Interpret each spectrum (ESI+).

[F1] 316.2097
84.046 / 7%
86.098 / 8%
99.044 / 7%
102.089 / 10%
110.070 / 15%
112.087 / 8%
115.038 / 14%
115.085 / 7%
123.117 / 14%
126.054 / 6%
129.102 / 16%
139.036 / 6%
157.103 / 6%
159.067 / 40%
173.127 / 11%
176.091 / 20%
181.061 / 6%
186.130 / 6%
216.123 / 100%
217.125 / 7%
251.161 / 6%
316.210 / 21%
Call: Tentative composition C16H30NO5+. Confidence 0.64. It comes off at 3.8 min.
Annotated peaks: 84.046 C4H6NO+; 99.044 C5H7O2+; 115.038 C5H7O3+; 123.117 C9H15+; 126.054 C6H8NO2+; 176.091 C7H14NO4+; 216.123 C10H18NO4+; 316.210 C16H30NO5+ (precursor)
Chance of each structure for C16H29NO5 [M+H]+: 0.43 COC(=O)CCC(=O)OCCN1C(C)(C)CC(O)CC1(C)C; 0.07 C=C(CC(=O)OC)OOCCN1C(C)(C)CC(O)CC1(C)C; 0.50 not listed

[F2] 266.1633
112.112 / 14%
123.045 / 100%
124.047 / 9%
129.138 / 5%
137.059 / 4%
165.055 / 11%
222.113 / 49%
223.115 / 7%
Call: Low-mass fragments fit 129.138 C7H17N2+, 112.112 C7H14N+. Formula: undetermined. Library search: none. It comes off at 3.8 min.

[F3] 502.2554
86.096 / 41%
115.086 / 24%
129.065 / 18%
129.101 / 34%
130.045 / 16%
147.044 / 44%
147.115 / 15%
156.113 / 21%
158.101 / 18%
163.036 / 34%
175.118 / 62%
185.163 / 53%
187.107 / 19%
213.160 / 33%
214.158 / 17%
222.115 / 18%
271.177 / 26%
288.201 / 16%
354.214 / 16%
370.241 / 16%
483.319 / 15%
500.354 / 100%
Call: Low-mass fragments fit 115.086 C5H11N2O+, 86.096 C5H12N+. Formula: undetermined. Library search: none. It comes off at 4.0 min.

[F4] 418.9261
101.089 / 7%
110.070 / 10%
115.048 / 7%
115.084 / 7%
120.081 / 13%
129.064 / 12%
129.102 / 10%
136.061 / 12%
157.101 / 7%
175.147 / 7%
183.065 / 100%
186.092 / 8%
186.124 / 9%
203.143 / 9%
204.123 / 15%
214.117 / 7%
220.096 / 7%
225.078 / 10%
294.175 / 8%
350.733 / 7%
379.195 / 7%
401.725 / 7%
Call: Low-mass fragments fit 120.081 C8H10N+. Formula: undetermined. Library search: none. It comes off at 4.1 min.

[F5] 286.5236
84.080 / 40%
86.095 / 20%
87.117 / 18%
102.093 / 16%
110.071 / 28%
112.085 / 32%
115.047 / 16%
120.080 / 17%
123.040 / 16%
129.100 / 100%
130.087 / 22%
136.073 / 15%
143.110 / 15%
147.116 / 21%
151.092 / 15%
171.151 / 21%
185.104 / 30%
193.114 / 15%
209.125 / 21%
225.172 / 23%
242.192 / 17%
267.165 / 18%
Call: Low-mass fragments fit 86.095 C5H12N+, 84.080 C5H10N+. Formula: undetermined. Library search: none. It comes off at 3.8 min.

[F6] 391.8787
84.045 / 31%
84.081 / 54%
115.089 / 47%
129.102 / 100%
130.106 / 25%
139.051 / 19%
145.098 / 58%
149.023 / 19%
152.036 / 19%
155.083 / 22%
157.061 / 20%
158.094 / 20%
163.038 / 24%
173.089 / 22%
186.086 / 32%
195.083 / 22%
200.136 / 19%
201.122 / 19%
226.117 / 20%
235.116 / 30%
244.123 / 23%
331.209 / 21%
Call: Low-mass fragments fit 84.081 C5H10N+, 84.045 C4H6NO+. Formula: undetermined. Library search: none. It comes off at 3.5 min.

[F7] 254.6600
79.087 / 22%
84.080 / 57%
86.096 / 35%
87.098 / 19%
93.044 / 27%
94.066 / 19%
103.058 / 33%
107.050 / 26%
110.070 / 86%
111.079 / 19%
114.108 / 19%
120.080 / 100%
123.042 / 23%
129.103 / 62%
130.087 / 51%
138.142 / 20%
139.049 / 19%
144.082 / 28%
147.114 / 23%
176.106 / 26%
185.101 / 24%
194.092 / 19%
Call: Formula: undetermined. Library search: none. It comes off at 3.7 min.

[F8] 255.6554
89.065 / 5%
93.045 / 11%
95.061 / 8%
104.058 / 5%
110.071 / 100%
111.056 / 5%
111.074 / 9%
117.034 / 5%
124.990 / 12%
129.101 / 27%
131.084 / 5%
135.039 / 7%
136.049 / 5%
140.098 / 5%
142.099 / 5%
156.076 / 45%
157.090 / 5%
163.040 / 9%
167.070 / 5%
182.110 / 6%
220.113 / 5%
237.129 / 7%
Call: Formula: undetermined. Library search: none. It comes off at 3.4 min.

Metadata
Sample origin: Solanum tuberosum
Instrument: maXis Impact
Flesh color: Purple
Treatment: Steamed
Material: potato tuber
Method: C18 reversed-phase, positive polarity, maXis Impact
Strain: All Blue
Dataset: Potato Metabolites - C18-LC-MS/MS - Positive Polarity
